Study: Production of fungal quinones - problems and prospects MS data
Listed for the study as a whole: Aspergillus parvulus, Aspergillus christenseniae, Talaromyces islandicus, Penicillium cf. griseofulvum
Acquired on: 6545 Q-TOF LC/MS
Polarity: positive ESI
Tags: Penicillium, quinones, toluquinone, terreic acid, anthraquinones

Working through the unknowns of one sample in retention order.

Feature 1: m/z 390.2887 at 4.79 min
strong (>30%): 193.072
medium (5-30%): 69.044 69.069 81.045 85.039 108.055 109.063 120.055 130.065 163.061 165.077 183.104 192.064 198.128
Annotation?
By mass alone: 130.065 C9H8N+, 120.055 C6H6N3+, 85.039 C3H5N2O+, 81.045 C4H5N2+, 69.069 C5H9+, 69.044 C3H5N2+. Possible markers: 130.065 (indole methylene).

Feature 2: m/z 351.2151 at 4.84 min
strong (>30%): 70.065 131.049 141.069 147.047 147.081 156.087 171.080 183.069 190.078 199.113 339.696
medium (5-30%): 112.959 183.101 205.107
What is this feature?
By mass alone: 141.069 C11H9+, 70.065 C4H8N+. Possible markers: 70.065 (proline immonium).

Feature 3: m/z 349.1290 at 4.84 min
strong (>30%): 121.064 [C8H9O+] 139.039 [C7H7O3+] 231.102 [C14H15O3+ (C4H6O4 lost)] 260.103 [C15H16O4+•] 261.113 [C15H17O4+ (C3H4O3 lost)] 349.126 [C18H21O7+ (precursor)]
medium (5-30%): 81.032 [C5H5O+] 111.079 [C7H11O+] 135.080 [C9H11O+] 149.060 [C9H9O2+] 151.075 [C9H11O2+ (C9H10O5 lost)] 154.063 [C8H10O3+•] 187.112 217.086 [C13H13O3+ (C5H8O4 lost)]
What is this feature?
Ion formula probably C18H21O7+.
Structure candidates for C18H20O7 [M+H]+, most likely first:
  COC(=O)c1ccoc1COC(=O)CCc1ccc(OC)c(OC)c1 (6%)
  COC(=O)c1occc1COC(=O)CCc1cccc(OC)c1OC (4%)
  other (90%)
